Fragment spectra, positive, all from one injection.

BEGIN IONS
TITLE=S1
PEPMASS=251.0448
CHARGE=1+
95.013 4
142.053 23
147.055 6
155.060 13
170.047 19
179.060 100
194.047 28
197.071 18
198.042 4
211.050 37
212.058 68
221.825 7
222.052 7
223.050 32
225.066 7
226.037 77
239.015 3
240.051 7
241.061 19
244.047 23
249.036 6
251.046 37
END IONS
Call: Tentatively Phenazine-1,6-dicarboxylic acid, O=C(O)c1cccc2nc3c(C(=O)O)cccc3nc12 (C14H8N2O4, [M+H-H2O]+). Class: Diazanaphthalenes. Retention time: 3.9 min.
Candidates for C14H8N2O4 [M+H-H2O]+, with the chance of each: Phenazine-1,6-dicarboxylic acid, O=C(O)c1cccc2nc3c(C(=O)O)cccc3nc12 52%; other 48%
Peak assignments: m/z 179.060 C12H7N2+ (loss of C2O3); m/z 223.050 C13H7N2O2+ (loss of CO); m/z 251.046 C14H7N2O3+ (precursor)

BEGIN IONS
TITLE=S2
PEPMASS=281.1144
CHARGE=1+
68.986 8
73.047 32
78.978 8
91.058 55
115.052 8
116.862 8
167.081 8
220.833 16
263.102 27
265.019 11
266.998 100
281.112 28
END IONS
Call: Ion formula C16H18NaO3+; adduct and structure open. This ion alone may not settle the call. Some main peaks are unassigned, so the spectrum may be mixed. Retention time: 3.9 min.

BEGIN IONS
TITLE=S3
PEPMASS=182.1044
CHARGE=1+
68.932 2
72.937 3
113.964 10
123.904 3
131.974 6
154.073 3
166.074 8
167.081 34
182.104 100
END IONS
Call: Best ion formula, uncertain: C14H13+. What was isolated is the M+1 isotope of that ion. Retention time: 3.9 min.

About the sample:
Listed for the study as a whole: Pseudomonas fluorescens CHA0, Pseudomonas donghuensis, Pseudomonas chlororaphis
Mass spectrometer: Q Exactive HF
Preparation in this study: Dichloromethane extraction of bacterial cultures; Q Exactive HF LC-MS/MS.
Extract: dichloromethane
Dataset: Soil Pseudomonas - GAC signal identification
